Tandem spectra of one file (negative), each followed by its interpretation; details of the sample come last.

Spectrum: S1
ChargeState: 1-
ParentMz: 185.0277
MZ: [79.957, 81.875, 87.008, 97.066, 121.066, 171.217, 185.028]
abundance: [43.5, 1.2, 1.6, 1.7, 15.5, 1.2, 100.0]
assignment: [null, null, null, "C6H9O- loss of C2O2S", "C8H9O- loss of O2S", null, "C8H9O3S- (precursor)"]
Result: Likely formula C8H10O3S ([M-H]-, ion C8H9O3S-). Likely class: Benzene and substituted derivatives. Elutes at 8.2 min. CE 40.
Possible structures for C8H10O3S [M-H]- (probability): 0.38 2-ethylbenzenesulfonic acid, CCc1ccccc1S(=O)(=O)O; 0.13 4-ethylphenylsulfonic acid, CCc1ccc(S(=O)(=O)O)cc1; 0.49 something else

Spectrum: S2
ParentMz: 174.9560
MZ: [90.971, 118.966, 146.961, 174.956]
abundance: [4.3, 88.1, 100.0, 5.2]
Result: Probably not a sample metabolite as such: calcium adduct ion, CaC3H3O6-. Elutes at 8.1 min. CE 40.

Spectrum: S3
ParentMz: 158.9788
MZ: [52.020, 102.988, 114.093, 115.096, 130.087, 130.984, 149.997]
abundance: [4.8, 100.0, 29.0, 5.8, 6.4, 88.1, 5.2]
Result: Probably not a sample metabolite as such: magnesium adduct ion, MgC3H3O6-. A better scan would help confirm this. The spectrum may be mixed. Elutes at 8.3 min. CE 40.

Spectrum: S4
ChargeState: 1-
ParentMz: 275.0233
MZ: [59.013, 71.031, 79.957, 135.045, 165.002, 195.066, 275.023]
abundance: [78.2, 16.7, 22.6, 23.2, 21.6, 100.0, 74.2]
assignment: ["C2H3O2-", null, null, "C8H7O2- loss of C2H4O5S", "C8H5O2S- loss of C2H6O5", "C10H11O4- loss of SO3", "C10H11O7S- (precursor)"]
Result: Likely Dihydro-ferulic acid sulfate, COc1cc(CCC(=O)O)ccc1OS(=O)(=O)O or a close isomer (C10H12O7S, [M-H]-). Likely class: Phenylpropanoic acids. Elutes at 8.1 min. CE 40.
Possible structures for C10H12O7S [M-H]- (probability): 0.20 Dihydro-ferulic acid sulfate, COc1cc(CCC(=O)O)ccc1OS(=O)(=O)O; 0.10 COc1ccc(CCC(=O)O)cc1OS(=O)(=O)O; 0.70 something else

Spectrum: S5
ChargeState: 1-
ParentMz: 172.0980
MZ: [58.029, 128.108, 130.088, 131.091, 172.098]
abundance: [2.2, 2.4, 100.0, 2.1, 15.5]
assignment: [null, null, "C6H12NO2- loss of C2H2O", null, "C8H14NO3- (precursor)"]
Result: [M-H]- of C8H15NO3; a weak lead is N-acetyl-l-leucine, CC(=O)NC(CC(C)C)C(=O)O or something close to it. Likely class: Carboxylic acids and derivatives. Elutes at 8.2 min. CE 40.
Possible structures for C8H15NO3 [M-H]- (probability): 0.52 N-acetyl-l-leucine, CC(=O)NC(CC(C)C)C(=O)O; 0.19 N-Acetyl-allo-isoleucine, CCC(C)C(NC(C)=O)C(=O)O; 0.29 something else

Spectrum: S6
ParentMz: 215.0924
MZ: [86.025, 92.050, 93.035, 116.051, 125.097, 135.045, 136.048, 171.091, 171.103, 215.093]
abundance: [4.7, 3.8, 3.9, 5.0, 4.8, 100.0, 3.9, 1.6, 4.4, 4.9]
assignment: [null, null, null, null, "C8H13O- loss of C2H2O4", "C8H7O2- loss of C2H8O3", null, null, "C9H15O3- loss of CO2", "C10H15O5- (precursor)"]
Result: Likely formula C10H16O5 ([M-H]-, ion C10H15O5-). The spectrum may be mixed. Elutes at 8.1 min. CE 40.

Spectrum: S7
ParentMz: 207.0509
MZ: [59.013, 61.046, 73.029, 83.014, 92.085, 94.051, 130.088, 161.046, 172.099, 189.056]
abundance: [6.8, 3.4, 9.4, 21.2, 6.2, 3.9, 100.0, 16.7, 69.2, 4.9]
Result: Best ion formula, uncertain: C7H11O7-. Much of the strong signal is not assigned to this ion. Elutes at 8.2 min. CE 40.

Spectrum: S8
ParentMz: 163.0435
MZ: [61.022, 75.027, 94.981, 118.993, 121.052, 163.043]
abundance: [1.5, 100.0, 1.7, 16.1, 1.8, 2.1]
assignment: [null, "C3H7S- loss of C3H4O3", null, null, null, "C6H11O3S- (precursor)"]
Result: Likely formula C6H12O3S ([M-H]-, ion C6H11O3S-). Elutes at 8.2 min. CE 40.

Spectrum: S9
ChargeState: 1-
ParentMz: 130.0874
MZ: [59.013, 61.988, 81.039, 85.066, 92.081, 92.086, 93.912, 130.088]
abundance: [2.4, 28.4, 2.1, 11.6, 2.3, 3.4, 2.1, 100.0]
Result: Composition C6H12NO2-; not identified further. Elutes at 8.3 min. CE 40.

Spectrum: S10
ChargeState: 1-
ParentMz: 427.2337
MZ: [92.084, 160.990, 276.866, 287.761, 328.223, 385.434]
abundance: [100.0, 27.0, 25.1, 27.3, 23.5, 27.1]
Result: Best ion formula, uncertain: C22H35O8-. Much of the strong signal is not assigned to this ion. Elutes at 8.2 min. CE 40.

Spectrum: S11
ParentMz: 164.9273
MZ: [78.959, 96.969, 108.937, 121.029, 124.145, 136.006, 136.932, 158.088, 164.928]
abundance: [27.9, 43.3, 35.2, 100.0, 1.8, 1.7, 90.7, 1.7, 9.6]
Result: Reads as inorganic or metal-containing ion. The spectrum may be mixed. Elutes at 8.1 min. CE 40.

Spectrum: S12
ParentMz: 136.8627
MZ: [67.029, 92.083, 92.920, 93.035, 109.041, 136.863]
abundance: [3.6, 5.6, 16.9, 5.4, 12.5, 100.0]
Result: Reads as inorganic or metal-containing ion. Elutes at 8.2 min. CE 40.

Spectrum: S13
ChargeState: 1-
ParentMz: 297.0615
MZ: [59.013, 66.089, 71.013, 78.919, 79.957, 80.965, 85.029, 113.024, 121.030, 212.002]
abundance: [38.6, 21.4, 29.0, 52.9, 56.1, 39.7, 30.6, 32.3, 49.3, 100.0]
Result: Composition C13H13O8-; not identified further. Much of the strong signal is not assigned to this ion. Elutes at 8.2 min. CE 40.

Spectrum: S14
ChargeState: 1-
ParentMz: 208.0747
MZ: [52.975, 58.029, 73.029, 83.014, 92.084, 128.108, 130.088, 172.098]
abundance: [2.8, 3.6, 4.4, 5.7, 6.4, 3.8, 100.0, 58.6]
assignment: [null, null, "C3H5O2- loss of C5H10ClNO", "C4H3O2- loss of C4H12ClNO", null, null, "C6H12NO2- loss of C2H3ClO", "C8H14NO3- loss of HCl"]
Result: Likely formula C8H16ClNO3 ([M-H]-, ion C8H15ClNO3-). Elutes at 8.3 min. CE 40.
Possible structures (probability): 0.15 N-acetyl-l-leucine, CC(=O)NC(CC(C)C)C(=O)O as [M+Cl]-; 0.06 N-Acetyl-allo-isoleucine, CCC(C)C(NC(C)=O)C(=O)O as [M+Cl]-; 0.03 2-[(3-chloro-2-hydroxypropyl)amino]-3-methylbutanoic acid, CC(C)C(NCC(O)CCl)C(=O)O as [M-H]-; 0.76 something else

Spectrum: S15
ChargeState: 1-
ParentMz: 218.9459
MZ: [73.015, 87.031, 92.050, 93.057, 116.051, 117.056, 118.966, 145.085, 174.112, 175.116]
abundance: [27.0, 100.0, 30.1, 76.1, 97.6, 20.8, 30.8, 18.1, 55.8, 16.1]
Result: Reads as inorganic or metal-containing ion. A better scan would help confirm this. The spectrum may be mixed. Elutes at 8.1 min. CE 40.

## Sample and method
Sample origin: Canis lupus familiaris
MS platform: Thermo Q Exactive Orbitrap
Material: serum
This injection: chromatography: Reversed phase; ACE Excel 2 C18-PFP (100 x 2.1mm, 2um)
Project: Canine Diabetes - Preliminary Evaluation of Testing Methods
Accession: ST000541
